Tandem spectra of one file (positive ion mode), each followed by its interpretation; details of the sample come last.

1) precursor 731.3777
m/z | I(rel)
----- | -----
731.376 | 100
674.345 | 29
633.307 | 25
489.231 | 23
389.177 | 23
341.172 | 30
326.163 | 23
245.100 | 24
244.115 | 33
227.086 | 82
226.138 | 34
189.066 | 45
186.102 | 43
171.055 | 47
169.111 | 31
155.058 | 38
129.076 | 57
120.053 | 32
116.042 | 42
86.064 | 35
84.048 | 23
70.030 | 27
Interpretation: Formula: undetermined. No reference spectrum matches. Eluted at 3.0 min.

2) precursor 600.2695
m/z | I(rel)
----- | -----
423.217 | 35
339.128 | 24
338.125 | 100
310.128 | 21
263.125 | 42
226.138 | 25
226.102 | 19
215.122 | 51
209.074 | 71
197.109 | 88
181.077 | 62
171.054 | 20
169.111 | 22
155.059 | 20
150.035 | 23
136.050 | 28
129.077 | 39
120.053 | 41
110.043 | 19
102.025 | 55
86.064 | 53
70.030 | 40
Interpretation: Small ions: 136.050 C6H6N3O+. Formula: undetermined. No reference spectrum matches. Eluted at 3.0 min.

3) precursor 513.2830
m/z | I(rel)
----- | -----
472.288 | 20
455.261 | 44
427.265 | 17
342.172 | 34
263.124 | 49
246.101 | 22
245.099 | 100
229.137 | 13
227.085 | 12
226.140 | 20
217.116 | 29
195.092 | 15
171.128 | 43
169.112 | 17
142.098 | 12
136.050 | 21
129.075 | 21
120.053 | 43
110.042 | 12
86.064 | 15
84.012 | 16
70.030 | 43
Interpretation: Small ions: 142.098 C6H12N3O+, 136.050 C6H6N3O+. Formula: undetermined. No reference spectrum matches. Eluted at 3.3 min.

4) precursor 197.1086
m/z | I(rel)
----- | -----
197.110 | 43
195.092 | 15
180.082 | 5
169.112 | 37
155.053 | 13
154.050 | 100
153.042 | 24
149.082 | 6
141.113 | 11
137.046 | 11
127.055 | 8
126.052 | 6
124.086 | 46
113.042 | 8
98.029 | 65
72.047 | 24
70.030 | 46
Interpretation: Formula: undetermined. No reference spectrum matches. Eluted at 3.5 min.

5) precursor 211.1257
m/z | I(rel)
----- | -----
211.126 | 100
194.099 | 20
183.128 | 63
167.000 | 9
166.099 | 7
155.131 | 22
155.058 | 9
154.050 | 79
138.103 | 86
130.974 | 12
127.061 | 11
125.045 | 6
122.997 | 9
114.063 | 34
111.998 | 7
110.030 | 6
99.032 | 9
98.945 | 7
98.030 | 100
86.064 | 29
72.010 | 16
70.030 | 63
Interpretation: Neutral losses: NH3 to 194.099. Formula: undetermined. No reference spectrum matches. Eluted at 3.8 min.

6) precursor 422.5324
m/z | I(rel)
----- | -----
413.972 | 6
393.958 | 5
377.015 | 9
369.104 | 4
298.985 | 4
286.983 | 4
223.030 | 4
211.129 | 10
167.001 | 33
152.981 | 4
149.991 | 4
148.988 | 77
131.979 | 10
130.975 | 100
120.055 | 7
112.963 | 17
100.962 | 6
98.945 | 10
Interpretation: Likely inorganic or metal-containing ion. Eluted at 4.1 min.

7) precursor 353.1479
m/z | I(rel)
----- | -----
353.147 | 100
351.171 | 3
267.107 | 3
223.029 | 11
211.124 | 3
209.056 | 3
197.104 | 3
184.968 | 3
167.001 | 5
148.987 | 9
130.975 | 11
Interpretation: Tentative composition C18H22N2NaO4+. This scan alone may not settle the call. Eluted at 4.2 min.

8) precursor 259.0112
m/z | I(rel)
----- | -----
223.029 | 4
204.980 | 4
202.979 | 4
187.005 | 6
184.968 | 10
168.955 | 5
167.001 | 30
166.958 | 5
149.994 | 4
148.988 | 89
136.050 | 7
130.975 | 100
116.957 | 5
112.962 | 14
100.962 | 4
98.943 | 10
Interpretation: Likely inorganic or metal-containing ion. This scan alone may not settle the call. Eluted at 4.4 min.

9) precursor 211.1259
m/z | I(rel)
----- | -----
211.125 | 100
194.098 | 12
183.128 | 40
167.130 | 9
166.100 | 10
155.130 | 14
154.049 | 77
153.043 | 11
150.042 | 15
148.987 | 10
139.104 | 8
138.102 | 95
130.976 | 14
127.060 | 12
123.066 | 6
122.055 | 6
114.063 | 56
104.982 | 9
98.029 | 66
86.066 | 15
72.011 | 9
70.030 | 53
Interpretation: Neutral losses: NH3 to 194.098. Formula: undetermined. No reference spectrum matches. Eluted at 4.5 min.

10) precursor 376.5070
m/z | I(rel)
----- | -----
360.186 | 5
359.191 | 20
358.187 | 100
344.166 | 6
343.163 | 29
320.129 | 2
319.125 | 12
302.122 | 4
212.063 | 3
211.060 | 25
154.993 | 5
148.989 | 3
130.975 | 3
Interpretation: Likely inorganic or metal-containing ion. This scan alone may not settle the call. Eluted at 4.6 min.

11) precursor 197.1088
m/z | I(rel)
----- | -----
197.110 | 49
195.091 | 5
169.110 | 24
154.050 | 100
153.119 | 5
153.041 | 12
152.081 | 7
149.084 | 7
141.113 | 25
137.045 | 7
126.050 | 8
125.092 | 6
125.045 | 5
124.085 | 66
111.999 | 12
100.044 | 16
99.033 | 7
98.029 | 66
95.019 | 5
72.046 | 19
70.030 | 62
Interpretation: Formula: undetermined. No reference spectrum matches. Eluted at 4.6 min.

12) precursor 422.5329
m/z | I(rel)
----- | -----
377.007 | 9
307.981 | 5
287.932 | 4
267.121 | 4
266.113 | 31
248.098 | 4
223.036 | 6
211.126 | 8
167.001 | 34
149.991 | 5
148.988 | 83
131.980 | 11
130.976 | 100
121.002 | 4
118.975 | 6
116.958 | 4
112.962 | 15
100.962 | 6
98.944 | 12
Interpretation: Likely inorganic or metal-containing ion. This scan alone may not settle the call. Eluted at 4.6 min.

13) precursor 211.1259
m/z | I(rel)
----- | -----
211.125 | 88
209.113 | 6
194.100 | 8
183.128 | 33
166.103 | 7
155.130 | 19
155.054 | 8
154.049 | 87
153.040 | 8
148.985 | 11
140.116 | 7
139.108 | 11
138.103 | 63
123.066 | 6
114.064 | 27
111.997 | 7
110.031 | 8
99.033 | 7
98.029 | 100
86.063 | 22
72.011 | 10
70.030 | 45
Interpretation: Formula: undetermined. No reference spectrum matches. Eluted at 5.1 min.

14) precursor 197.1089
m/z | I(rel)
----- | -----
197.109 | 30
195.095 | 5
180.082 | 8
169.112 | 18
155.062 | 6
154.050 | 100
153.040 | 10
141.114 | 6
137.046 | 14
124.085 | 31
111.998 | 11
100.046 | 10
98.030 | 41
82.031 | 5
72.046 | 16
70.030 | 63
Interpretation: Formula: undetermined. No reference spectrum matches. Eluted at 5.2 min.

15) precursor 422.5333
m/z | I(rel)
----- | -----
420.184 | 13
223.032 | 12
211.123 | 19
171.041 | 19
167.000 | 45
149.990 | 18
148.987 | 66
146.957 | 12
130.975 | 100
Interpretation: Likely inorganic or metal-containing ion. Eluted at 5.4 min.

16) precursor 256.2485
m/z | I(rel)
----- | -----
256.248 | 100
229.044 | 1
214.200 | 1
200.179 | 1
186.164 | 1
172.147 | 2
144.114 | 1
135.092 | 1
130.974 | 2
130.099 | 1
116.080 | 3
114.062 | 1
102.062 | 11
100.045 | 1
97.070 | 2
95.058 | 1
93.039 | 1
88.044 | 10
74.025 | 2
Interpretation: Neutral losses: C3H6 to 214.200. Formula: undetermined. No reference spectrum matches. Eluted at 5.9 min.

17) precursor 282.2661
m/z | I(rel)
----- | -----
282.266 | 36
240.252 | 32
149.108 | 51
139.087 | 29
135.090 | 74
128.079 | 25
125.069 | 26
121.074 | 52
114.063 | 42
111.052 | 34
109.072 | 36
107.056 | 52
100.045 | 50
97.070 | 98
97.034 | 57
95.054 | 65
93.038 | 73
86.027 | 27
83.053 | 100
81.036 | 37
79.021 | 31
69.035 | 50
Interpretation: Formula: undetermined. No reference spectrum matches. Eluted at 6.0 min.

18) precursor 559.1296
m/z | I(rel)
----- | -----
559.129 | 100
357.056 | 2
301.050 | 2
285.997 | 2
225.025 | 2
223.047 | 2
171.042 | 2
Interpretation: Tentative composition C26H25ClN6NaO3S+. This scan alone may not settle the call. Eluted at 6.2 min.
Chance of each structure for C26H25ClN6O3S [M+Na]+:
  0.08 N#CCCN(C1CCCC1)S(=O)(=O)c1ccc(Nc2ncc3c(n2)-c2ccc(Cl)cc2NC(=O)C3)cc1
  0.03 [C-]#[N+]CCN(C1CCCC1)S(=O)(=O)c1ccc(Nc2ncc3c(n2)-c2ccc(Cl)cc2NC(=O)C3)cc1
  0.89 not listed

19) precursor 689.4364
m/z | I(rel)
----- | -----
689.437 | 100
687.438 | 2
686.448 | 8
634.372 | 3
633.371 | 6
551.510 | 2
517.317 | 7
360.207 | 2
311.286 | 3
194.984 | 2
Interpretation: Tentative composition C34H67NaO10P+. This scan alone may not settle the call. Eluted at 6.3 min.

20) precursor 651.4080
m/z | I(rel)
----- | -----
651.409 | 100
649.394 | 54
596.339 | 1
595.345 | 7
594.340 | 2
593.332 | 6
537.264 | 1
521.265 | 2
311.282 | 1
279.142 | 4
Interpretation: Tentative composition C34H60NaO10+. This scan alone may not settle the call. Eluted at 6.6 min.

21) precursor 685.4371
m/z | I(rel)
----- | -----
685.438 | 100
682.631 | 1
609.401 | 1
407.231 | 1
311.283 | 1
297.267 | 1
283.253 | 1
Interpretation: Tentative composition C37H67O7P2+. This scan alone may not settle the call. Eluted at 7.1 min.

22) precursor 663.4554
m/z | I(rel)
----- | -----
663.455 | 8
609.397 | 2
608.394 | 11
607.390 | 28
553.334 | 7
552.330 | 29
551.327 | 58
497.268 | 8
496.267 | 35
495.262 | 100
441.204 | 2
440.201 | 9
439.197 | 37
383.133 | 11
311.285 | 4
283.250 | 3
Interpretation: Ion formula C42H64O4P+; adduct and structure open. This scan alone may not settle the call. Eluted at 7.3 min.

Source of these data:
Organism or sample type: Staphylococcus sp.
Instrument: impact HD
Study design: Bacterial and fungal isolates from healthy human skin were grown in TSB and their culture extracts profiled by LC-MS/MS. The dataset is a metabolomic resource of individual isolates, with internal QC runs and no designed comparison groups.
Setting: human skin isolate
Extract: SPE HLB, 100% MeOH elution
Material: culture extract of skin isolate
Medium: TSB
Study: Human Skin Microbiome Isolates
